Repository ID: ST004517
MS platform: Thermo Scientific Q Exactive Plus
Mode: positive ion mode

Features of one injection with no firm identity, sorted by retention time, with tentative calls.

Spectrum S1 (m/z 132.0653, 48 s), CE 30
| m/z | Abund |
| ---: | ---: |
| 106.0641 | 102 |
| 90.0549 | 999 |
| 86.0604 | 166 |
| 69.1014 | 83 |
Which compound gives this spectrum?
Likely formula C5H9NO3 ([M+H]+, ion C5H10NO3+). Likely class: Carboxylic acids and derivatives. The spectrum may be mixed.
Chance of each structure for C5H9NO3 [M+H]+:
  4-hydroxyproline, O=C(O)C1CC(O)CN1 34%
  2-(1-hydroxyethenylamino)propanoic acid, C=C(O)NC(C)C(=O)O 8%
  N-acetylalanine, CC(=O)NC(C)C(=O)O 5%
  other 53%

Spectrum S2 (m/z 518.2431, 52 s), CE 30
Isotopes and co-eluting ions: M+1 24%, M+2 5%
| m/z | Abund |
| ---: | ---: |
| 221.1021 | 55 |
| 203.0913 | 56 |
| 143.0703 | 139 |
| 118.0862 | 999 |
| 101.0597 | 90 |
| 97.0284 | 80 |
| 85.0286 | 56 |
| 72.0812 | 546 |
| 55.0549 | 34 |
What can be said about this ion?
Formula candidates: C20H40NO14+ 0.84. Low-mass fragments fit 143.0703 C7H11O3+, 118.0862 C5H12NO2+, 72.0812 C4H10N+.

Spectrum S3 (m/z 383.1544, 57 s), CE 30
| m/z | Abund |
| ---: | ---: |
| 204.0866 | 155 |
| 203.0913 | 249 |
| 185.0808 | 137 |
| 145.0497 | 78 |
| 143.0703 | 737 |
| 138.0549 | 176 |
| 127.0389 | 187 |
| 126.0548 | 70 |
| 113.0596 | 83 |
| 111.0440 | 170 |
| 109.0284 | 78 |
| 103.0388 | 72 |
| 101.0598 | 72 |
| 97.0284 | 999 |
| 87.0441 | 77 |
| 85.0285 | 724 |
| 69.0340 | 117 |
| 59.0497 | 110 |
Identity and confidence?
Likely formula C15H26O11 ([M+H]+, ion C15H27O11+).

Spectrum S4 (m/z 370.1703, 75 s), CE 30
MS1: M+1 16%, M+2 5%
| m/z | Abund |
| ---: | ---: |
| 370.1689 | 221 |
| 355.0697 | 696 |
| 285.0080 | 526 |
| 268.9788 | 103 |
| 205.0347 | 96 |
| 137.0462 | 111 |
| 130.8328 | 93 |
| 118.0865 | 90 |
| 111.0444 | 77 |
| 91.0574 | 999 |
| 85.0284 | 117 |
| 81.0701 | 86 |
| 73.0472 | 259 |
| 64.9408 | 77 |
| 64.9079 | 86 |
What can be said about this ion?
Low-mass fragments fit 118.0865 C5H12NO2+, 85.0284 C4H5O2+, 81.0701 C6H9+.

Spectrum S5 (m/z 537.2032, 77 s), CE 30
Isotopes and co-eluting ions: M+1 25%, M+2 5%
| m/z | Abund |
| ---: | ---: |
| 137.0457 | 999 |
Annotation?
Formula candidates: C20H33N4O13+ 0.57; C20H41O12S2+ 0.11. If right, neutral C20H32N4O13, [M+H]+. Low-mass fragments fit 137.0457 C5H5N4O+.

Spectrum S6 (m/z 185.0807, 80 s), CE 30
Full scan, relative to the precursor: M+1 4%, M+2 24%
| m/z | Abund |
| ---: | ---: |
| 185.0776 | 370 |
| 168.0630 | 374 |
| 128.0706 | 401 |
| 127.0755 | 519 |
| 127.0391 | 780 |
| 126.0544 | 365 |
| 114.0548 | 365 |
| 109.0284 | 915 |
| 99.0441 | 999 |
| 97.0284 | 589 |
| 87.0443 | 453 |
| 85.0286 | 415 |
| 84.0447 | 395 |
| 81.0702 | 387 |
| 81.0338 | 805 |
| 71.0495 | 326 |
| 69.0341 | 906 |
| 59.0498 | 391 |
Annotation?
Low-mass fragments fit 109.0284 C6H5O2+, 99.0441 C5H7O2+, 69.0341 C4H5O+.

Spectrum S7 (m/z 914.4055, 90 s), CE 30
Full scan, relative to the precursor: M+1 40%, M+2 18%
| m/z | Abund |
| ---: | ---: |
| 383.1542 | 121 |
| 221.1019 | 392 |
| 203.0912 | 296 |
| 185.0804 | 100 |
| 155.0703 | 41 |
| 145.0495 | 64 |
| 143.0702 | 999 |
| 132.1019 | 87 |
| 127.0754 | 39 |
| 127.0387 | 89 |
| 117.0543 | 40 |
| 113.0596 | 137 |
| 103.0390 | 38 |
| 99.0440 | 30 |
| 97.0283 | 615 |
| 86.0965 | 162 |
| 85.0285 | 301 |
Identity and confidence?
Low-mass fragments fit 143.0702 C7H11O3+, 97.0283 C5H5O2+, 85.0285 C4H5O2+.

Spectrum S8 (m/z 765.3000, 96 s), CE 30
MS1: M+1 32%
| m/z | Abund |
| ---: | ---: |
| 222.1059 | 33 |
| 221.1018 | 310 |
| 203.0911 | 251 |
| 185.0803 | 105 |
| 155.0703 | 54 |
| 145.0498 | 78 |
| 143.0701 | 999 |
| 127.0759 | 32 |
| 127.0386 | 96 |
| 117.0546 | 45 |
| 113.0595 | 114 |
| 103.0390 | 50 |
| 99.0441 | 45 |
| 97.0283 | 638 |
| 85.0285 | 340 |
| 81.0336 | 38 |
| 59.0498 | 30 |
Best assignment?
Low-mass fragments fit 143.0701 C7H11O3+, 97.0283 C5H5O2+, 85.0285 C4H5O2+.
